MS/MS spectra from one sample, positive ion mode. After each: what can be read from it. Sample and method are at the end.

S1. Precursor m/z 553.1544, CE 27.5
strong (>30%): 121.029 [C7H5O2+] 261.039 [C13H9O6+] 379.080 469.113 [C24H21O10+]
medium (5-30%): 195.029 [C9H7O5+] 207.029 [C10H7O5+] 219.029 [C11H7O5+] 231.029 [C12H7O5+] 243.028 [C13H7O5+] 273.039 [C14H9O6+] 285.039 [C15H9O6+] 297.039 367.081 391.079 403.104 [C20H19O9+] 421.093 [C23H17O8+] 433.114 [C21H21O10+] 439.101
Interpretation: Ion C25H29O14+, likely [M+H]+ of C25H28O14; structure open.

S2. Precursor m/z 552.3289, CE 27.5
strong (>30%): 86.097 [C5H12N+] 104.107 [C5H14NO+] 184.073 [C5H15NO4P+] 552.329 [C26H51NO9P+ (precursor)]
medium (5-30%): 60.082 [C3H10N+] 71.074 125.000 [C2H6O4P+] 534.319 [C26H49NO8P+]
weak (<5%): 81.071 98.985 [H4O4P+]
Interpretation: A weak lead: LPC 18:2;O2, C26H50NO9P, [M+H]+.

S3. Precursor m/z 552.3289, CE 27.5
strong (>30%): 86.097 [C5H12N+] 184.073 [C5H15NO4P+]
medium (5-30%): 60.082 [C3H10N+] 104.107 [C5H14NO+] 125.000 [C2H6O4P+] 552.329 [C26H51NO9P+ (precursor)]
weak (<5%): 71.074
Interpretation: A weak lead: LPC 18:2;O2, C26H50NO9P, [M+H]+.

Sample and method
Study organism: Bombax ceiba
Instrument: Q Exactive
Study: Reference metabolome of Bombax ceiba, several tissues, redundant spectra removed
